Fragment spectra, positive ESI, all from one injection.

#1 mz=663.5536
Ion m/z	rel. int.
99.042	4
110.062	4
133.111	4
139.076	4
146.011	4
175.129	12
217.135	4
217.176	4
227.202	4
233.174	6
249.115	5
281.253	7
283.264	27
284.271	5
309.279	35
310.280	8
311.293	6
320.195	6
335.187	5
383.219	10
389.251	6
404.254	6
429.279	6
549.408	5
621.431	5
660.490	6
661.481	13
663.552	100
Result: Best ion formula, uncertain: C41H75O6+. A better scan would help confirm this. Retention 9.5 min.

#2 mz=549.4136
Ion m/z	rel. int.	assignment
81.070	8	C6H9+
84.084	5
95.088	7
109.102	6
110.107	4
111.074	6
127.113	16	C8H15O+
137.137	8
146.108	5
149.125	5
155.145	36
191.038	5
195.974	5
263.163	35
264.168	12
298.352	5
349.237	6	C19H34NaO4+
355.285	75	C21H39O4+
356.288	29
357.293	9
377.270	41
378.267	15
383.314	57
384.319	14
405.298	14	C23H42NaO4+
406.309	9
547.429	7
549.413	100	precursor
Result: Best ion formula, uncertain: C31H58NaO6+. Retention 9.5 min.

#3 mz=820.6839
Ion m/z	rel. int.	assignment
115.111	3
123.038	1
149.141	2
158.963	2
173.154	6	C10H21O2+
235.165	1
243.175	2
255.232	14	C16H31O2+
256.236	3
266.848	2
270.721	2
283.264	100	C18H35O2+
284.267	22
285.269	3
289.174	2
309.280	2
310.288	2
311.298	9
312.296	4
327.282	3
339.325	2
447.291	1
715.479	2
796.531	2
817.615	2
818.582	2
818.622	2
820.680	4	precursor
Result: [M+NH4]+ of C46H90O10; a weak lead is CCCCCCCCCCCCCCCC(=O)OCCOCCOCCOCCOCCOCCOCCOC(=O)CCCCCCCCCCCCCCC or something close to it. Estimated probability 0.52. Retention 9.9 min.
Ranked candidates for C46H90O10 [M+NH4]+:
0.52 CCCCCCCCCCCCCCCC(=O)OCCOCCOCCOCCOCCOCCOCCOC(=O)CCCCCCCCCCCCCCC
0.48 other

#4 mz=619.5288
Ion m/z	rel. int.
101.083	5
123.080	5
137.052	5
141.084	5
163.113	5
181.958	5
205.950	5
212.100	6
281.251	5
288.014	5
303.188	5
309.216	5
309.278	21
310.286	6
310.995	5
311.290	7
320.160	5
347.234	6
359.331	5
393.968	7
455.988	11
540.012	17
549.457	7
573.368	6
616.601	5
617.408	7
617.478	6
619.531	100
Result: Best ion formula, uncertain: C39H71O5+. Retention 9.8 min.

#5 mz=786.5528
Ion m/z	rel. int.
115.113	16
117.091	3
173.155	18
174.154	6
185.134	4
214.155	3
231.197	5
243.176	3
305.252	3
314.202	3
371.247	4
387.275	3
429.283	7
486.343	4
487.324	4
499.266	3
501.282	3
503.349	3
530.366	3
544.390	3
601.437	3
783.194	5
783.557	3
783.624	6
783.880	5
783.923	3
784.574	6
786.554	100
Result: By mass alone: 173.155 C10H21O2+, 115.113 C7H15O+. Formula: undetermined. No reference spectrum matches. Retention 9.5 min.

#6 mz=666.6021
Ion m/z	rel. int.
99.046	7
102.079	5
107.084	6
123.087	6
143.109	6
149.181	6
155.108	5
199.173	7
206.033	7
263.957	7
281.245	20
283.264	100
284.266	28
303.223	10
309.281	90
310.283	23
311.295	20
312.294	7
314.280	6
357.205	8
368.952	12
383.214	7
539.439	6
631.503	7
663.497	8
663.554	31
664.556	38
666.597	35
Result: Best ion formula, uncertain: C41H80NO5+. Retention 9.9 min.

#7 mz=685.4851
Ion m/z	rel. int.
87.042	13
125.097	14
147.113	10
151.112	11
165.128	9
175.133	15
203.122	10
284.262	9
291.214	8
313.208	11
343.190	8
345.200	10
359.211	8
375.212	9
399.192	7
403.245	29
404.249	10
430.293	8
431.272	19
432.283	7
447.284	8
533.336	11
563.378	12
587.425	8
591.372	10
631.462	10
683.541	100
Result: By mass alone: 165.128 C11H17O+, 147.113 C6H15N2O2+, 125.097 C8H13O+. Formula: undetermined. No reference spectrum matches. Retention 9.7 min.

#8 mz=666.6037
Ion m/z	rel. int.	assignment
87.044	5	C4H7O2+
93.071	5	C7H9+
119.083	5
173.154	6	C10H21O2+
261.170	5	C13H25O5+
267.125	6
281.249	14	C18H33O2+
282.253	17
283.264	100	C18H35O2+
284.264	24
309.230	5
309.280	89	C20H37O2+
310.279	21
311.294	24	C20H39O2+
321.965	6
336.223	6
368.953	5
383.219	6
385.234	7
411.246	5
411.285	5
413.272	5
472.979	5
553.371	5
663.554	17
664.555	28
664.969	7
666.601	34	precursor
Result: C41H80NO5+; most likely C41H80NO5 as [M]+. No structure assigned. Estimated probability 0.83. Retention 9.9 min.
Ranked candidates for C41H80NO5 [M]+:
0.20 CCCCCCCCC=CCCCCCCCC(=O)OCC[N+](C)(CCO)CCOC(=O)CCCCCCCCCCCCCCC (in silico)
0.80 other

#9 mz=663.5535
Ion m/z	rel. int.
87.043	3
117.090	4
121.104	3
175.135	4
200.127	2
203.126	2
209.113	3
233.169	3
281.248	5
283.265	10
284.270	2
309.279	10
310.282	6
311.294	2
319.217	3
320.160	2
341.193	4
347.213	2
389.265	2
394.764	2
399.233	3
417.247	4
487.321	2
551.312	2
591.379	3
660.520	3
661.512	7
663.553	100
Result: Best ion formula, uncertain: C41H75O6+. A better scan would help confirm this. Retention 9.6 min.

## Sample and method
Organism: Homo sapiens
Mass spectrometer: maXis
Side: Left
Time: lab visit
Extract: methanol 100%
Material: hand skin swab
Method: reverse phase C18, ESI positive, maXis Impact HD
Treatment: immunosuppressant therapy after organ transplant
Clinical group: transplant recipients, chronic illness
Study: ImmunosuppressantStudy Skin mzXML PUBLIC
